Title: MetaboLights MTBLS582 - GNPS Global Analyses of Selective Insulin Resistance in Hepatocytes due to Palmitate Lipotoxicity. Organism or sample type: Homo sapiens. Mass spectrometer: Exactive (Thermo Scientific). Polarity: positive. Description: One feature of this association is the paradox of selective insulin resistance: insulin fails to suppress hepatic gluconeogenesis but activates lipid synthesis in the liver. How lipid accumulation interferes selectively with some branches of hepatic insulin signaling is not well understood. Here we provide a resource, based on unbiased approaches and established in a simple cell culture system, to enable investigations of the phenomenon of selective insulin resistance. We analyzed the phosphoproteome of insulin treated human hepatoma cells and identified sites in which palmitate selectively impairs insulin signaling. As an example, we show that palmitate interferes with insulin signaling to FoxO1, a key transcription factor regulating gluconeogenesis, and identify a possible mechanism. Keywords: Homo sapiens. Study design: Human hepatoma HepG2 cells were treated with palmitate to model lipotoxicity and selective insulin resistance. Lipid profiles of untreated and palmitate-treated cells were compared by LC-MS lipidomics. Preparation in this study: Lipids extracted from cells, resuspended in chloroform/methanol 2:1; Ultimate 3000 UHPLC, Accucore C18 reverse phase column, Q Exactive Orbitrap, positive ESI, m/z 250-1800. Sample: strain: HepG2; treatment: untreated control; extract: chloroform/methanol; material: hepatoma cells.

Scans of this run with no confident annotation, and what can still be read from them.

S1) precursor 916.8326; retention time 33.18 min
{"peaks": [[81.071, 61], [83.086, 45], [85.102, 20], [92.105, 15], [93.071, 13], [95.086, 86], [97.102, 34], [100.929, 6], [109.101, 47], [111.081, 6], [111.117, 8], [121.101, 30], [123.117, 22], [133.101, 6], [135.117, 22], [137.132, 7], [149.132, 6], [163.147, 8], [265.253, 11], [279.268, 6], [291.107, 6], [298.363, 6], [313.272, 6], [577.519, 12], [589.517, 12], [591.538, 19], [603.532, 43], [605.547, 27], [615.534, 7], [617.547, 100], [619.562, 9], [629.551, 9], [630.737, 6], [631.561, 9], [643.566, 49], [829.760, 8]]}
Composition C58H110NO6+; not identified further. Likely class: Glycerolipids. Estimated probability 0.99.
Peak formulas, by exact mass: 643.566 = C42H75O4+ | 629.551 = C41H73O4+ | 591.538 = C38H71O4+ | 149.132 = C11H17+ | 137.132 = C10H17+ | 135.117 = C10H15+ | 133.101 = C10H13+ | 123.117 = C9H15+ | 121.101 = C9H13+ | 111.117 = C8H15+ | 111.081 = C7H11O+ | 109.101 = C8H13+ | 97.102 = C7H13+ | 95.086 = C7H11+ | 93.071 = C7H9+ | 85.102 = C6H13+ | 83.086 = C6H11+ | 81.071 = C6H9+

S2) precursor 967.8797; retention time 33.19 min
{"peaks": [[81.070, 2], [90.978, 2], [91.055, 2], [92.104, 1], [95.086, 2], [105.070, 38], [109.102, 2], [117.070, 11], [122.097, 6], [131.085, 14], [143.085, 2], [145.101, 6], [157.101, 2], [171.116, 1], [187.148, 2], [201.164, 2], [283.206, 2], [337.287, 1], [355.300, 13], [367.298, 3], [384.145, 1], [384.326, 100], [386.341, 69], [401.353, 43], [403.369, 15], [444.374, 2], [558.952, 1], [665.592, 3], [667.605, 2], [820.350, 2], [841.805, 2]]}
Low-mass fragments fit 145.101 C11H13+, 122.097 C8H12N+, 117.070 C9H9+, 105.070 C8H9+. No confident formula. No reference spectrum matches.

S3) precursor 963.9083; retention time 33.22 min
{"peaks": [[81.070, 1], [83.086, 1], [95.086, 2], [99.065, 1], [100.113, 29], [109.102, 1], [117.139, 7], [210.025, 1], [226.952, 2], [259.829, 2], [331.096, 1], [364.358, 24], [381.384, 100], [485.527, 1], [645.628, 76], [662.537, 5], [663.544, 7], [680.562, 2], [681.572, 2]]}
Low-mass fragments fit 117.139 C6H17N2+, 100.113 C6H14N+. No confident formula. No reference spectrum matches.

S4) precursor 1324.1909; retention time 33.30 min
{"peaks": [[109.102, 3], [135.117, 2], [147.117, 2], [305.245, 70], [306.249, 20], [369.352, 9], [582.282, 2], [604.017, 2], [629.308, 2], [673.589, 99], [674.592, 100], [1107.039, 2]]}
Ion formula probably C90H156NaO4+. Some main peaks are unassigned, so the spectrum may be mixed.

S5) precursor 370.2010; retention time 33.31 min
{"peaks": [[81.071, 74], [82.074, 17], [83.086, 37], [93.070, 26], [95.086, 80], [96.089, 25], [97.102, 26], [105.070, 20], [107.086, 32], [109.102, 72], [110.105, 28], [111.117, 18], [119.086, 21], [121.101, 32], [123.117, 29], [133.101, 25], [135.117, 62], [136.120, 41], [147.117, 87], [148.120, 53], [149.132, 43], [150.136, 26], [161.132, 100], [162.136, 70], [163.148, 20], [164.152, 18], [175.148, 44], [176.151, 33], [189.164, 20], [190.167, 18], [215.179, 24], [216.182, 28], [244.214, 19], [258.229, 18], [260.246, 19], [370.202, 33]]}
Low-mass fragments fit 135.117 C10H15+, 133.101 C10H13+, 123.117 C9H15+, 121.101 C9H13+, 119.086 C9H11+, 111.117 C8H15+, 109.102 C8H13+, 107.086 C8H11+, 105.070 C8H9+, 97.102 C7H13+, 95.086 C7H11+, 93.070 C7H9+, 83.086 C6H11+, 81.071 C6H9+. No confident formula. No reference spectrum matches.

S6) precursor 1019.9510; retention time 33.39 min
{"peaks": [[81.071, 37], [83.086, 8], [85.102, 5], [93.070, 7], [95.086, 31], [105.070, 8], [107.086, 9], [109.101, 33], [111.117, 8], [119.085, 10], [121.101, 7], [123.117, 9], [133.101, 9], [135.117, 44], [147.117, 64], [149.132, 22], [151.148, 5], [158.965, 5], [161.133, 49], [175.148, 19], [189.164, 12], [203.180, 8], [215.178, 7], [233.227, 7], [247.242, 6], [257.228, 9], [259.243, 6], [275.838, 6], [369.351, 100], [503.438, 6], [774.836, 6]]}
Low-mass fragments fit 161.133 C12H17+, 133.101 C10H13+, 123.117 C9H15+, 111.117 C8H15+, 109.101 C8H13+, 107.086 C8H11+, 105.070 C8H9+, 95.086 C7H11+, 93.070 C7H9+, 83.086 C6H11+, 81.071 C6H9+. No confident formula. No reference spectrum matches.

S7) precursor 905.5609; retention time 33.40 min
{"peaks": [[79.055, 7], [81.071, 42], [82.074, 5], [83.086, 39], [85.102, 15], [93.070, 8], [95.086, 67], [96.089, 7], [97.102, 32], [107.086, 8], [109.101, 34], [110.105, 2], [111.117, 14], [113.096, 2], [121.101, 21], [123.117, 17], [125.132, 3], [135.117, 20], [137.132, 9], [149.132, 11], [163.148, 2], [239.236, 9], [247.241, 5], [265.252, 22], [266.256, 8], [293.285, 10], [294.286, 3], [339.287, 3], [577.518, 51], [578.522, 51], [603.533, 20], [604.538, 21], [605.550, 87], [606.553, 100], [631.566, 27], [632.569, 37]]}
Ion formula probably C50H81O14+.

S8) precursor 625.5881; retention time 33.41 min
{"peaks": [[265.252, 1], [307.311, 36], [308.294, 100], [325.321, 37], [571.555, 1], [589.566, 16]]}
Composition C38H77N2O4+; not identified further.

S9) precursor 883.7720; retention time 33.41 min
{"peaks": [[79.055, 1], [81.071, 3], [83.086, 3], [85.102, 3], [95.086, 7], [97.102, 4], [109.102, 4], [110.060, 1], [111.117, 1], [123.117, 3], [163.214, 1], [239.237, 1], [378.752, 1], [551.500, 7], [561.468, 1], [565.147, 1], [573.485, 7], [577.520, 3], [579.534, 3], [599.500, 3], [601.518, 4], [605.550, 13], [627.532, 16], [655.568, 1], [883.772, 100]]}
Composition C55H104NaO6+; not identified further. Likely class: Glycerolipids. Estimated probability 0.96.
Peak formulas, by exact mass: 883.772 = C55H104NaO6+ (precursor) | 655.568 = C41H76NaO4+ | 605.550 = C37H74NaO4+ | 601.518 = C37H70NaO4+ | 579.534 = C35H72NaO4+ | 239.237 = C16H31O+ | 123.117 = C9H15+ | 111.117 = C8H15+ | 109.102 = C8H13+ | 97.102 = C7H13+ | 95.086 = C7H11+ | 85.102 = C6H13+ | 83.086 = C6H11+ | 81.071 = C6H9+ | 79.055 = C6H7+

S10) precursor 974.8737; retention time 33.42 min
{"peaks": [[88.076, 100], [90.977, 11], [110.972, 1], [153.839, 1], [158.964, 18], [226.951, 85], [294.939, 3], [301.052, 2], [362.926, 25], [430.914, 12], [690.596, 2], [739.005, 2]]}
Ion formula probably C61H116NO7+. Another ion of the same compound would help confirm this. Some main peaks are unassigned, so the spectrum may be mixed.

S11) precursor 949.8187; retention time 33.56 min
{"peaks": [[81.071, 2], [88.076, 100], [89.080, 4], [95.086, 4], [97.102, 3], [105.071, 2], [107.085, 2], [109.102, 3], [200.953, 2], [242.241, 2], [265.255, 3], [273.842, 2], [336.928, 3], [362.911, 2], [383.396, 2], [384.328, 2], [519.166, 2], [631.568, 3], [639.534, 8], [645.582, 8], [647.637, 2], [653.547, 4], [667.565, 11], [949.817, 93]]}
Ion formula probably C60H110NaO6+. Another ion of the same compound would help confirm this.

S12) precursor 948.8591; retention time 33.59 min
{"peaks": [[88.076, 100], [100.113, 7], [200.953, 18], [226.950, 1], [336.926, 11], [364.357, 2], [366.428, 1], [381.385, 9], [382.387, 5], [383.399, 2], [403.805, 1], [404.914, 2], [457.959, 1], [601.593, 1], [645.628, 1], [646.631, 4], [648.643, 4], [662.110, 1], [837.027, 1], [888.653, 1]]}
Low-mass fragments fit 100.113 C6H14N+, 88.076 C4H10NO+. No confident formula. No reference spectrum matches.

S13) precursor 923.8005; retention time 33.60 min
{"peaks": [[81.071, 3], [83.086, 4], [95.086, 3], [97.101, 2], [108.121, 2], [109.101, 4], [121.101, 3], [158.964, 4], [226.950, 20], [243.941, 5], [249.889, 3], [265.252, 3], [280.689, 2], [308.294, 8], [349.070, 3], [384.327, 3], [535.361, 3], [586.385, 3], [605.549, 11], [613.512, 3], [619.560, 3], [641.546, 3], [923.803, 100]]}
Composition C58H108NaO6+; not identified further. Another ion of the same compound would help confirm this.

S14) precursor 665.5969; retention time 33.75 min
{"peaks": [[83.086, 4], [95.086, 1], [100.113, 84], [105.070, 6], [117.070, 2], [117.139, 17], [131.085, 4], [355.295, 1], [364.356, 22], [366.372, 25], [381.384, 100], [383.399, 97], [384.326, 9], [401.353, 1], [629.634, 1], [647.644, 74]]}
Low-mass fragments fit 117.139 C6H17N2+, 105.070 C8H9+, 100.113 C6H14N+. No confident formula. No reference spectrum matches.

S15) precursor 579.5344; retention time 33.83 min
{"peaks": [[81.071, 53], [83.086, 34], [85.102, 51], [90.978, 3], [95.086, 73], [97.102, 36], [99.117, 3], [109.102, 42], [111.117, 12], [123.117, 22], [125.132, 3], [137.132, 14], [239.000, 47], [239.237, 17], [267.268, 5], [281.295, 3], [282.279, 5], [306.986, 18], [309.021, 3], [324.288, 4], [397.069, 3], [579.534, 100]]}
Likely formula C37H72O5 ([M+H-H2O]+, ion C37H71O4+). Likely class: Glycerolipids. Estimated probability 0.85.
Peak formulas, by exact mass: 579.534 = C37H71O4+ (precursor) | 137.132 = C10H17+ | 123.117 = C9H15+ | 111.117 = C8H15+ | 109.102 = C8H13+ | 99.117 = C7H15+ | 97.102 = C7H13+ | 95.086 = C7H11+ | 85.102 = C6H13+ | 83.086 = C6H11+ | 81.071 = C6H9+

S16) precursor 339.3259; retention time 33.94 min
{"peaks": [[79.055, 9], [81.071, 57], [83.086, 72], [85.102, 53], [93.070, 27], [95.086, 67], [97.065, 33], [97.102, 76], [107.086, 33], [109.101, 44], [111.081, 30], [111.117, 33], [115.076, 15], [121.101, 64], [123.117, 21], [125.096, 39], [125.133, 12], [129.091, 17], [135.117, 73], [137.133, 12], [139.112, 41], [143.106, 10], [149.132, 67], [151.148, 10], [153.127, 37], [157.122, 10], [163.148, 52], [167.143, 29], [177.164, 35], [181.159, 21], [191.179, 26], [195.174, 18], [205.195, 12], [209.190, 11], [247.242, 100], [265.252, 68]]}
Composition C22H43O2+; not identified further. Likely class: Fatty Acyls. Estimated probability 1.00.
Peak formulas, by exact mass: 209.190 = C14H25O+ | 195.174 = C13H23O+ | 181.159 = C12H21O+ | 177.164 = C13H21+ | 167.143 = C11H19O+ | 163.148 = C12H19+ | 157.122 = C9H17O2+ | 153.127 = C10H17O+ | 151.148 = C11H19+ | 149.132 = C11H17+ | 139.112 = C9H15O+ | 137.133 = C10H17+ | 135.117 = C10H15+ | 129.091 = C7H13O2+ | 125.133 = C9H17+ | 125.096 = C8H13O+ | 123.117 = C9H15+ | 121.101 = C9H13+ | 115.076 = C6H11O2+ | 111.117 = C8H15+ | 111.081 = C7H11O+ | 109.101 = C8H13+ | 107.086 = C8H11+ | 97.102 = C7H13+ | 97.065 = C6H9O+ | 95.086 = C7H11+ | 93.070 = C7H9+ | 85.102 = C6H13+ | 83.086 = C6H11+ | 81.071 = C6H9+ | 79.055 = C6H7+
